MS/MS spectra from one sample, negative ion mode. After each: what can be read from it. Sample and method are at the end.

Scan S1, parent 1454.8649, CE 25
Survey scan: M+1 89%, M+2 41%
75.0070 : 56
87.0069 : 358
89.0228 : 42 (C3H5O3-)
96.0439 : 22
100.0386 : 52
101.0224 : 96
109.0276 : 25
110.0227 : 18
112.0390 : 42 (C5H6NO2-)
113.0227 : 74 (C5H5O3-)
116.0337 : 75 (C4H6NO3-)
119.0329 : 32
128.0331 : 23
142.0486 : 26
143.0330 : 57 (C6H7O4-)
149.0435 : 22
153.0177 : 27
154.0490 : 51 (C7H8NO3-)
158.0436 : 188
161.0437 : 29
165.7968 : 17
186.0385 : 40 (C7H8NO5-)
202.0712 : 34
218.0644 : 57 (C8H12NO6-)
219.2045 : 18
262.0906 : 94 (C10H16NO7-)
306.0212 : 27
306.0806 : 999 (C11H16NO9-)
322.6614 : 21
620.5902 : 45
782.6485 : 25
944.7022 : 33
1102.0992 : 23
1130.4965 : 21
1147.7775 : 101
1454.8685 : 328 (C71H128N3O27- precursor)
Assignment: [M-H]- of C71H129N3O27; a weak lead is CCCCCCCCCCCCCC=CC(O)C(COC1OC(CO)C(OC2OC(CO)C(OC3OC(CO)C(O)C(O)C3NC(C)=O)C(OC3(C(=O)O)CC(O)C(NC(=O)CO)C(C(O)C(O)CO)O3)C2O)C(O)C1O)NC(=O)CCCCCCCCCCCCCCCCCCCCC or something close to it. Class: Sphingolipids. RT 644 s.
Chance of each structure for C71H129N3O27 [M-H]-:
  0.16 CCCCCCCCCCCCCC=CC(O)C(COC1OC(CO)C(OC2OC(CO)C(OC3OC(CO)C(O)C(O)C3NC(C)=O)C(OC3(C(=O)O)CC(O)C(NC(=O)CO)C(C(O)C(O)CO)O3)C2O)C(O)C1O)NC(=O)CCCCCCCCCCCCCCCCCCCCC
  0.84 not listed

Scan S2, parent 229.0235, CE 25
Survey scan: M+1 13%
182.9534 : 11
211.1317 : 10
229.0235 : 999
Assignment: Reads as inorganic or metal-containing ion. A better scan would help confirm this. RT 620 s.

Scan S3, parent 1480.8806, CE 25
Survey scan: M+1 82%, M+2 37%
87.0072 : 300
101.0223 : 98
158.0435 : 127
306.0810 : 999 (C11H16NO9-)
388.8670 : 77
442.0379 : 90 (C20H12NO11-)
553.0480 : 99
812.7072 : 83
1456.8993 : 94
1480.8744 : 265 (C73H130N3O27- precursor)
Assignment: [M-H]- of C73H131N3O27; a weak lead is CCCCCCCCC=CCCCCCCCCCCCCCC(=O)NC(COC1OC(CO)C(OC2OC(CO)C(OC3OC(CO)C(O)C(O)C3NC(C)=O)C(OC3(C(=O)O)CC(O)C(NC(=O)CO)C(C(O)C(O)CO)O3)C2O)C(O)C1O)C(O)C=CCCCCCCCCCCCCC or something close to it. RT 641 s.
Chance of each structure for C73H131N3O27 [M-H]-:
  0.58 CCCCCCCCC=CCCCCCCCCCCCCCC(=O)NC(COC1OC(CO)C(OC2OC(CO)C(OC3OC(CO)C(O)C(O)C3NC(C)=O)C(OC3(C(=O)O)CC(O)C(NC(=O)CO)C(C(O)C(O)CO)O3)C2O)C(O)C1O)C(O)C=CCCCCCCCCCCCCC
  0.42 not listed

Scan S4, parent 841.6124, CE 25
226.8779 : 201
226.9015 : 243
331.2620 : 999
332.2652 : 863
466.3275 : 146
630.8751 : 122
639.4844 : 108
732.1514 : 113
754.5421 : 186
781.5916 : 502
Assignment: Composition C47H87NO9P-; not identified further. The selected precursor is its M+1 isotope peak. RT 636 s.

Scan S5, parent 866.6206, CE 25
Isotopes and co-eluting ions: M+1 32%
96.9580 : 121
98.9542 : 59
172.2113 : 42
178.9277 : 41
233.0402 : 42
251.0181 : 52
331.2624 : 999 (C22H35O2-)
474.3315 : 54 (C25H49NO5P-)
492.3408 : 110 (C25H51NO6P-)
806.5980 : 407
Assignment: Tentatively the lipid PC O-40:5 (C48H88NO7P, [M+HCOO]-). RT 639 s.

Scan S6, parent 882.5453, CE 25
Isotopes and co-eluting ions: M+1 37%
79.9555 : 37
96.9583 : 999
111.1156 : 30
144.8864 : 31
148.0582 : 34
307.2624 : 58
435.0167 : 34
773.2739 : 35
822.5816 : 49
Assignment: Best ion formula, uncertain: C47H81NO12P-. Some main peaks are unassigned, so the spectrum may be mixed. RT 629 s.

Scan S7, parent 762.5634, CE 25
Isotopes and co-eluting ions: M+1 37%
78.0596 : 12
78.9570 : 11
140.0108 : 12
147.9440 : 15
255.1864 : 19
255.2312 : 999 (C16H31O2-)
255.2564 : 13
279.2293 : 13
283.2400 : 69 (C21H31-)
303.2300 : 28
327.2312 : 160 (C22H31O2-)
329.2452 : 43 (C22H33O2-)
446.3029 : 23
452.2740 : 34
464.3125 : 68 (C23H47NO6P-)
702.5399 : 358 (C39H77NO7P- (loss of C2H4O2))
719.5961 : 14
Assignment: C41H81NO9P-; most likely C40H80NO7P as [M+HCOO]-. No structure assigned. Class: Glycerophospholipids. RT 638 s.

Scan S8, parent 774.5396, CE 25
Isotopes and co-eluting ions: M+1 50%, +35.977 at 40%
78.9573 : 16
86.0590 : 13
140.0101 : 31
177.1631 : 12
191.1781 : 13
196.0360 : 30
229.1942 : 57 (C17H25-)
249.1846 : 14
267.2675 : 12
283.2411 : 422 (C21H31-)
297.2206 : 10
327.2306 : 999 (C22H31O2-)
446.3012 : 102 (C23H45NO5P-)
464.3115 : 329 (C23H47NO6P-)
774.5394 : 372 (C45H77NO7P- precursor)
Assignment: Tentatively the lipid PE O-40:7 (C45H78NO7P, [M-H]-). RT 643 s.

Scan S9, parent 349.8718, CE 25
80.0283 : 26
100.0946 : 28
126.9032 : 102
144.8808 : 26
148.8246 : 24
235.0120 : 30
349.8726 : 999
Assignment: Reads as inorganic or metal-containing ion. A better scan would help confirm this. RT 630 s.

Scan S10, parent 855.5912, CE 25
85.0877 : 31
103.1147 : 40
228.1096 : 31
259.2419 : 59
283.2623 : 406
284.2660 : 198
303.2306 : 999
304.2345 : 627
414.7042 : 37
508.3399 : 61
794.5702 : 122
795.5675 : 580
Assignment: Composition C47H85NO10P-; not identified further. The selected precursor is its M+1 isotope peak. RT 641 s.

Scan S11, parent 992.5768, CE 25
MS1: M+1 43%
112.9838 : 999
118.1226 : 58 (C6H16NO-)
163.0502 : 48
180.9711 : 127 (CH4F2O6P-)
490.0995 : 57
514.0266 : 62
600.0665 : 52
663.0220 : 55
840.0890 : 59
Assignment: Best ion formula, uncertain: C51H86F3NO12P-. This ion alone may not settle the call. RT 643 s.

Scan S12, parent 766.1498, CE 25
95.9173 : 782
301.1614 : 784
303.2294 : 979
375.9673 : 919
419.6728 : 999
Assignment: Reads as multiply charged ion. This ion alone may not settle the call. The spectrum may be mixed. RT 635 s.

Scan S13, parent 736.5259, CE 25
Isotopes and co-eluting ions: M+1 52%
196.0347 : 11
205.1943 : 22
228.7724 : 13
228.7935 : 22
259.2410 : 67 (C19H31-)
281.2453 : 12
303.2309 : 999 (C20H31O2-)
303.2887 : 17
317.2468 : 14
432.2840 : 48 (C22H43NO5P-)
450.2959 : 167 (C22H45NO6P-)
657.6365 : 12
676.8534 : 12
736.5242 : 213 (C42H75NO7P- precursor)
Assignment: Best ion formula, uncertain: C42H75NO7P-. RT 630 s.

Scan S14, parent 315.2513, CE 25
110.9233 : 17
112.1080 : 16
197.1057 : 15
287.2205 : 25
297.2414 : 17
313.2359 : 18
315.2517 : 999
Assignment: Best ion formula, uncertain: C18H35O4-. A better scan would help confirm this. RT 634 s.

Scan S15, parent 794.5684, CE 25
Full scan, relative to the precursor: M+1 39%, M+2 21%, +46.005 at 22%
78.9571 : 17
95.8780 : 14
144.1308 : 17
168.0403 : 28
224.0671 : 33
255.2313 : 21
259.2410 : 55 (C19H31-)
269.2450 : 25
270.2507 : 28
283.2623 : 391 (C18H35O2-)
303.2307 : 999 (C20H31O2-)
317.6756 : 15
332.2664 : 16
508.3361 : 63 (C25H51NO7P-)
555.5015 : 14
573.8627 : 16
647.0994 : 16
734.5514 : 26
794.5644 : 203 (C45H81NO8P- precursor)
Assignment: C45H81NO8P-; most likely C45H82NO8P as [M-H]-. No structure assigned. Class: Glycerophospholipids. RT 624 s.
Chance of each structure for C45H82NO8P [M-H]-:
  0.30 PE-NMe2(18:0/20:4(5Z,8Z,11Z,14Z)), CCCCCC=CCC=CCC=CCC=CCCCC(=O)OC(COC(=O)CCCCCCCCCCCCCCCCC)COP(=O)(O)OCCN(C)C
  0.10 PE-NMe2(20:4(8Z,11Z,14Z,17Z)/18:0), CCC=CCC=CCC=CCC=CCCCCCCC(=O)OCC(COP(=O)(O)OCCN(C)C)OC(=O)CCCCCCCCCCCCCCCCC
  0.60 not listed

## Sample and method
Mass spectrometer: Thermo Q Exactive Plus Orbitrap
Study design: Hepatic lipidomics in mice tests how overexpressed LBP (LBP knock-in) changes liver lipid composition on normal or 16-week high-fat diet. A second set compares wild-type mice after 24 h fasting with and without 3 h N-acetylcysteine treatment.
Run type: pooled QC
Method: negative mode, reversed phase C18
Run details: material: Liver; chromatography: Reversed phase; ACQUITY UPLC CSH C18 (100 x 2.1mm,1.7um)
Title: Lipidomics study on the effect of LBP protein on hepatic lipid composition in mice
